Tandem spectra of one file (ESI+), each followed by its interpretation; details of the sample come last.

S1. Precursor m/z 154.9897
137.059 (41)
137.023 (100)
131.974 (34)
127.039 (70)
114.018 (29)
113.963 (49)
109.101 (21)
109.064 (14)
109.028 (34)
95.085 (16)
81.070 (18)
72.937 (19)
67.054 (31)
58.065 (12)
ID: Reads as iron adduct ion (FeC4H7N2O+). A better scan would help confirm this. Confidence 0.91. Retention 225 s.

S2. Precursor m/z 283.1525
265.143 (68) C15H21O4+ (H2O lost)
209.117 (16) C12H17O3+ (C3H6O2 lost)
207.098 (13)
179.070 (13) C10H11O3+
177.088 (93)
153.127 (100) C10H17O+
153.054 (17) C8H9O3+
135.116 (51) C10H15+
125.096 (11) C8H13O+
121.101 (15)
109.101 (15) C8H13+
107.085 (10) C8H11+
95.085 (18) C7H11+
69.033 (9) C4H5O+
ID: Ion C15H23O5+, likely [M+H]+ of C15H22O5; structure open. A better scan would help confirm this. Confidence 0.76. Retention 229 s.

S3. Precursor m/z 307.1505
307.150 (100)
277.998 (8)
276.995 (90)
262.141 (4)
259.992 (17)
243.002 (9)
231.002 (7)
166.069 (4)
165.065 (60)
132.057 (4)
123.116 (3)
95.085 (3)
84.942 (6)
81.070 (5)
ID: The ion is C15H24NaO5+. A better scan would help confirm this. Some main peaks are unassigned, so the spectrum may be mixed. Retention 211 s.

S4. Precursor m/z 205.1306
205.132 (100) C10H18N2NaO+ (precursor)
188.034 (7)
187.112 (5)
179.123 (4)
178.120 (63) C9H17NNaO+ (HCN lost)
177.127 (3)
177.090 (3)
159.116 (9)
145.101 (11)
131.085 (3) C10H11+ (H7N2NaO lost)
121.064 (3) C8H9O+ (C2H9N2Na lost)
105.069 (4) C8H9+
93.070 (3) C7H9+
91.054 (3) C7H7+
ID: Ion formula probably C10H18N2NaO+. A better scan would help confirm this. Confidence 0.83. Retention 214 s.

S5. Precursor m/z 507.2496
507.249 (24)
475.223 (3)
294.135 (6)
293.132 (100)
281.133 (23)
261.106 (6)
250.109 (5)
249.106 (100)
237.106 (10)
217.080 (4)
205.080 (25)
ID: No annotation. Retention 202 s.

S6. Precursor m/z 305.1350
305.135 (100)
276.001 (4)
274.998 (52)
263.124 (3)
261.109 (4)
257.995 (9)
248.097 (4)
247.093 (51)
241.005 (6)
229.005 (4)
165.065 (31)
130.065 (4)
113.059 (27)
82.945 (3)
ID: The ion is C15H22NaO5+. A better scan would help confirm this. Retention 213 s.

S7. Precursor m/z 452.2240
452.224 (25) C21H35NNaO8+ (precursor)
299.204 (9)
298.200 (100) C16H28NO4+
166.159 (33) C11H20N+
123.116 (19) C9H15+
110.096 (5) C7H12N+
84.081 (59) C5H10N+
ID: Tentatively COC(=O)CCC(=O)OCCN1C(C)(C)CC(OC(=O)CCC(=O)OC)CC1(C)C (C21H35NO8, [M+Na]+). Confidence 0.52. Retention 203 s.
Candidates for C21H35NO8 [M+Na]+, with the chance of each: COC(=O)CCC(=O)OCCN1C(C)(C)CC(OC(=O)CCC(=O)OC)CC1(C)C: 0.52; other: 0.48

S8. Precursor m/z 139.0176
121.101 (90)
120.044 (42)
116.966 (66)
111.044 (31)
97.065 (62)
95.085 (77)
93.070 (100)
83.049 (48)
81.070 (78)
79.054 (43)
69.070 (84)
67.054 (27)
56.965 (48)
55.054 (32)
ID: By mass alone: 55.054 C4H7+. Retention 215 s.

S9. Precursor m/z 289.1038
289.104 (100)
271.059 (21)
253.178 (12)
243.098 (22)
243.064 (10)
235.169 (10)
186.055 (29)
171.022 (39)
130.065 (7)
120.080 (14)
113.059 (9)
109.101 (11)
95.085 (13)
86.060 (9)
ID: Losses from the precursor: CH2O2 to 243.098. By mass alone: 130.065 C9H8N+, 120.080 C8H10N+, 113.059 C6H9O2+, 109.101 C8H13+, 95.085 C7H11+, 86.060 C4H8NO+. Retention 217 s.

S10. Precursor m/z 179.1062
179.106 (27) C11H15O2+ (precursor)
161.059 (20)
151.111 (40) C10H15O+ (CO lost)
150.091 (53)
133.101 (38) C10H13+ (CH2O2 lost)
120.044 (35)
119.085 (19) C9H11+ (C2H4O2 lost)
119.049 (34) C8H7O+ (C3H8O lost)
105.070 (22) C8H9+ (C3H6O2 lost)
101.059 (50) C5H9O2+ (C6H6 lost)
83.049 (18) C5H7O+ (C6H8O lost)
80.049 (100)
56.965 (30)
55.054 (23) C4H7+
ID: The ion is C11H15O2+. Confidence 0.99. Retention 224 s.

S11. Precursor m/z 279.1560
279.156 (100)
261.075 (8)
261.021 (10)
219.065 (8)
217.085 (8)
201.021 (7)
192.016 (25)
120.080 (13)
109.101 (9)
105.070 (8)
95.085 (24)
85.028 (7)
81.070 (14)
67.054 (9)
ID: By mass alone: 120.080 C8H10N+, 109.101 C8H13+, 95.085 C7H11+, 85.028 C4H5O2+, 81.070 C6H9+, 67.054 C5H7+. Retention 219 s.

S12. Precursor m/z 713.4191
713.419 (22) C36H61N2O12+ (precursor)
499.300 (9) C25H43N2O8+
298.200 (24) C16H28NO4+
285.180 (6) C14H25N2O4+
242.138 (6) C12H20NO4+
216.122 (100) C10H18NO4+
202.107 (7) C9H16NO4+
166.159 (7) C11H20N+
159.065 (24) C7H11O4+
123.116 (28) C9H15+
115.039 (9) C5H7O3+
102.091 (8) C5H12NO+
84.081 (26) C5H10N+
81.070 (10) C6H9+
ID: Ion formula probably C36H61N2O12+. Confidence 0.67. Retention 208 s.

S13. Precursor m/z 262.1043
262.104 (100) C12H17NNaO4+ (precursor)
244.169 (8)
230.078 (6) C11H13NNaO3+ (CH4O lost)
227.127 (22)
205.085 (6) C12H13O3+ (H4NNaO lost)
191.106 (13) C12H15O2+ (H2NNaO2 lost)
181.122 (9) C11H17O2+ (CNNaO2 lost)
177.090 (8) C11H13O2+ (CH4NNaO2 lost)
163.111 (6) C11H15O+ (CH2NNaO3 lost)
120.080 (27) C8H10N+
105.070 (6) C8H9+
95.085 (6) C7H11+
83.085 (6) C6H11+
76.039 (6) C2H6NO2+
ID: Ion C12H17NNaO4+, likely [M+Na]+ of C12H17NO4; structure open. A better scan would help confirm this. Confidence 0.70. Retention 225 s.
Candidates for C12H17NO4 [M+Na]+, with the chance of each: Dihydroisoflavipucine, Cc1cc2c(c(=O)[nH]1)OC(C(O)CC(C)C)O2: 0.12; other: 0.88

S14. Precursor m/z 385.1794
338.161 (4)
337.158 (43) C12H22N6NaO4+ (CH4O2 lost)
323.143 (22) C11H20N6NaO4+ (C2H6O2 lost)
264.074 (5)
262.109 (6)
261.106 (100) C8H15N5O5+•
ID: Ion formula probably C13H26N6NaO6+. Confidence 0.67. Retention 204 s.
Candidates for C13H26N6O6 [M+Na]+, with the chance of each: COCN(COC)c1nc(N(CO)CO)nc(N(COC)COC)n1: 0.32; COCN(CO)c1nc(N(CO)COC)nc(N(COC)COC)n1: 0.12; other: 0.56

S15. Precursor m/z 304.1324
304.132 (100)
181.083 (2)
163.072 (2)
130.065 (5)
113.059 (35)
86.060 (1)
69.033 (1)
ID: Formula candidates: C20H18NO2+ 0.82; C12H22N3O4S+ 0.08. If C20H18NO2+: fragment formulas: 130.065 C9H8N+, 113.059 C6H9O2+, 69.033 C4H5O+. Retention 201 s.

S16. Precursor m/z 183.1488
165.127 (44)
156.138 (13) C9H18NO+ (HCN lost)
139.075 (14)
125.096 (24) C8H13O+ (C2H6N2 lost)
125.059 (11)
113.963 (14)
109.101 (9) C8H13+ (C2H6N2O lost)
100.075 (64) C5H10NO+ (C5H9N lost)
95.085 (17) C7H11+ (C3H8N2O lost)
83.049 (9) C5H7O+
81.070 (10) C6H9+
72.081 (100) C4H10N+
71.049 (31) C4H7O+
57.070 (24) C4H9+
ID: Ion formula probably C10H19N2O+. This ion alone may not settle the call. Confidence 0.81. Retention 224 s.

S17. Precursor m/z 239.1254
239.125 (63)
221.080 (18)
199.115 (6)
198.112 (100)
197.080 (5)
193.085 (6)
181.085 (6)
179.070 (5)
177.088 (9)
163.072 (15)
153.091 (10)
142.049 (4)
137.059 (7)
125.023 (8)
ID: Ion formula probably C11H20NaO4+. This ion alone may not settle the call. Some main peaks are unassigned, so the spectrum may be mixed. Retention 202 s.

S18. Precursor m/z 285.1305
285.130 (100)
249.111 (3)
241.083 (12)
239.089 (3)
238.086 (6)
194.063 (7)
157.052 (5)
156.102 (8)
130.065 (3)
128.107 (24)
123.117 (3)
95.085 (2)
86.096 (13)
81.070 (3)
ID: By mass alone: 156.102 C8H14NO2+, 130.065 C9H8N+, 128.107 C7H14NO+, 123.117 C9H15+, 95.085 C7H11+, 86.096 C5H12N+, 81.070 C6H9+. Retention 202 s.

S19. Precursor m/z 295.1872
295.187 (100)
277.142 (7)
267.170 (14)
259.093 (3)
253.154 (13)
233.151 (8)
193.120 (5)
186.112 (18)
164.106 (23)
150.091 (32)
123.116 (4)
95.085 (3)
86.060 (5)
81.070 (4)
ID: Ion formula probably C15H28NaO4+. This ion alone may not settle the call. Retention 218 s.

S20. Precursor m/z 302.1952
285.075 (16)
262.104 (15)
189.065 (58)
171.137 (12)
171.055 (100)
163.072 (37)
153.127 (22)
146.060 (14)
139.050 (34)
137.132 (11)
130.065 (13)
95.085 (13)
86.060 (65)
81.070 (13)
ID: Ion C15H28NO5+, likely [M+H]+ of C15H27NO5; structure open. Retention 225 s.

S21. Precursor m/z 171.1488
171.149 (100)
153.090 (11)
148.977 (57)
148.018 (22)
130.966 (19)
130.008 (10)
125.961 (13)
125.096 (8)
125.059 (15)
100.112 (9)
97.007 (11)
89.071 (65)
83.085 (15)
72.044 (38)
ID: Ion C9H19N2O+, likely [M+H]+ of C9H18N2O; structure open. Retention 207 s.

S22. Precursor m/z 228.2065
210.120 (21)
209.117 (21)
183.149 (76) C10H19N2O+ (C2H7N lost)
168.110 (58)
167.106 (71)
156.138 (70) C9H18NO+ (C3H8N2 lost)
150.099 (13)
149.096 (15)
133.101 (7)
109.101 (21) C8H13+
107.085 (9) C8H11+
72.081 (100) C4H10N+
71.049 (17) C4H7O+
67.054 (12) C5H7+
ID: The ion is C12H26N3O+. A better scan would help confirm this. Confidence 0.94. Retention 214 s.

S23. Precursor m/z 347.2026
239.124 (45)
209.114 (10)
207.098 (9)
177.088 (15) C7H9N6+
171.022 (3)
164.077 (3)
163.072 (100) C6H7N6+
ID: Tentatively COCNc1nc(N(COC)COC)nc(N(COC)COC)n1 (C13H26N6O5, [M+H]+). Class: Triazines. Confidence 0.68. Retention 227 s.
Candidates for C13H26N6O5 [M+H]+, with the chance of each: COCNc1nc(N(COC)COC)nc(N(COC)COC)n1: 0.68; other: 0.32

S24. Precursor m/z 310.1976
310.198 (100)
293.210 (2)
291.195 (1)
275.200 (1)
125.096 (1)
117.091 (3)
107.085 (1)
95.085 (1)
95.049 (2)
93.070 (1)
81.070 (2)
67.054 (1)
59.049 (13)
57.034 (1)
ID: By mass alone: 125.096 C8H13O+, 117.091 C6H13O2+, 107.085 C8H11+, 95.085 C7H11+, 95.049 C6H7O+, 93.070 C7H9+, 81.070 C6H9+, 67.054 C5H7+, 59.049 C3H7O+, 57.034 C3H5O+. Retention 221 s.

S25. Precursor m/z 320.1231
231.076 (22) C12H11N2O3+ (C3H7NO2 lost)
213.065 (4) C12H9N2O2+
188.070 (25) C11H10NO2+
186.074 (4)
185.070 (61) C11H9N2O+
170.059 (7) C11H8NO+
159.091 (27) C10H11N2+
146.060 (12) C9H8NO+
145.060 (5) C5H9N2O3+
132.080 (5) C9H10N+
131.068 (5)
130.065 (100) C9H8N+
127.050 (6) C5H7N2O2+
70.065 (18) C4H8N+
ID: [M+H]+ of C15H17N3O5; a weak lead is COC(=O)NCC(=O)NC(Cc1c[nH]c2ccccc12)C(=O)O or something close to it. Confidence 0.51. Retention 220 s.

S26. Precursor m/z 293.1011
275.091 (30) C15H15O5+ (H2O lost)
275.068 (11)
258.084 (10)
257.080 (100) C15H13O4+ (2 H2O lost)
239.069 (5) C15H11O3+ (3 H2O lost)
236.055 (15)
229.086 (24) C14H13O3+ (CH2O2 + H2O lost)
201.090 (8) C13H13O2+ (C2H4O4 lost)
136.061 (24)
126.055 (7)
123.117 (6)
105.070 (6) C8H9+
98.060 (11)
81.071 (7)
ID: [M+H]+ of C15H16O6, probably Altenuene, COc1cc(O)c2c(c1)C1=CC(O)C(O)CC1(C)OC2=O. Confidence 0.88. Retention 213 s.
Candidates for C15H16O6 [M+H]+, with the chance of each: Altenuene, COc1cc(O)c2c(c1)C1=CC(O)C(O)CC1(C)OC2=O: 0.88; other: 0.12

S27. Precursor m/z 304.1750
171.022 (8)
130.065 (13)
123.117 (4)
114.063 (3)
113.059 (100) C6H9O2+
81.070 (4)
69.033 (4)
ID: [M+NH4]+ of C14H22O6; a weak lead is C=C(C)C(=O)OCCOCCOCCOC(=O)C(=C)C or something close to it. Confidence 0.50. Retention 207 s.
Candidates for C14H22O6 [M+NH4]+, with the chance of each: C=C(C)C(=O)OCCOCCOCCOC(=O)C(=C)C: 0.35; C=C(C)C(=O)OC(C)OC(C)OC(C)OC(=O)C(=C)C: 0.04; other: 0.61

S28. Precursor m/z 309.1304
309.130 (100) C14H22NaO6+ (precursor)
286.084 (4)
285.100 (2)
267.114 (4)
245.118 (2)
207.065 (3) C11H11O4+
169.049 (4) C8H9O4+
123.117 (3) C9H15+
123.080 (2) C8H11O+
123.044 (5) C7H7O2+
113.059 (3) C6H9O2+
99.080 (12) C6H11O+
95.085 (3) C7H11+
81.070 (10) C6H9+
ID: Ion C14H22NaO6+, likely [M+Na]+ of C14H22O6; structure open. A better scan would help confirm this. Confidence 0.72. Retention 204 s.

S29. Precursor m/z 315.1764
239.124 (16) C9H15N6O2+ (C3H8O2 lost)
219.101 (4)
209.114 (8) C8H13N6O+
207.098 (8)
177.088 (24)
173.096 (4)
163.072 (100) C6H7N6+
ID: Ion formula probably C12H23N6O4+. This ion alone may not settle the call. Confidence 0.89. Retention 228 s.

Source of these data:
Sample origin: Alternaria
Acquired on: Q Exactive
Run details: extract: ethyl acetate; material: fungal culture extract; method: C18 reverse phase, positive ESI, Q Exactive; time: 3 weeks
Study: Chemical and Genetic Fungal Diversity
